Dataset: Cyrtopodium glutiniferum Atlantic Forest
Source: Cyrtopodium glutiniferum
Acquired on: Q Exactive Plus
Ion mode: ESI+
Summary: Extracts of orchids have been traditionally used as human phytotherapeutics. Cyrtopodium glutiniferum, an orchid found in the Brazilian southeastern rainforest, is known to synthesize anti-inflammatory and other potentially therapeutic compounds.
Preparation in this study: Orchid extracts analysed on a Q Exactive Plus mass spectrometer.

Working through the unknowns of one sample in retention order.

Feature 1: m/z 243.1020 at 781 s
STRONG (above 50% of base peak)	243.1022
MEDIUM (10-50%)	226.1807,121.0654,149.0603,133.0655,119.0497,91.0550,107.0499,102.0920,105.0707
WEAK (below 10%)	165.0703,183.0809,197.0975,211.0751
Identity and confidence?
Composition C15H15O3+; not identified further. (p = 1.00).
Annotated peaks: 91.0550 = C7H7+; 105.0707 = C8H9+; 107.0499 = C7H7O+; 119.0497 = C8H7O+; 121.0654 = C8H9O+; 133.0655 = C9H9O+; 149.0603 = C9H9O2+ loss of C6H6O; 165.0703 = C13H9+ loss of C2H6O3; 183.0809 = C13H11O+ loss of C2H4O2; 197.0975 = C14H13O+ loss of CH2O2; 243.1022 = C15H15O3+ precursor

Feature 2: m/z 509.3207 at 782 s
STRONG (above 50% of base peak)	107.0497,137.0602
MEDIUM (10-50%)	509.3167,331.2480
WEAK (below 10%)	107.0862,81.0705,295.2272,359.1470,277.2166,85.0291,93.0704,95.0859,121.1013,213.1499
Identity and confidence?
By mass alone: 107.0862 C8H11+, 107.0497 C7H7O+, 81.0705 C6H9+. No confident formula. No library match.

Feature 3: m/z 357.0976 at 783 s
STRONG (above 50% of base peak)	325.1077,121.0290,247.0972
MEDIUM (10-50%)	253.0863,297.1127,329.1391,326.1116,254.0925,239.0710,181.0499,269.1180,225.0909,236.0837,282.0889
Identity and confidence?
C19H17O7+; most likely C19H16O7 as [M+H]+. No structure assigned.
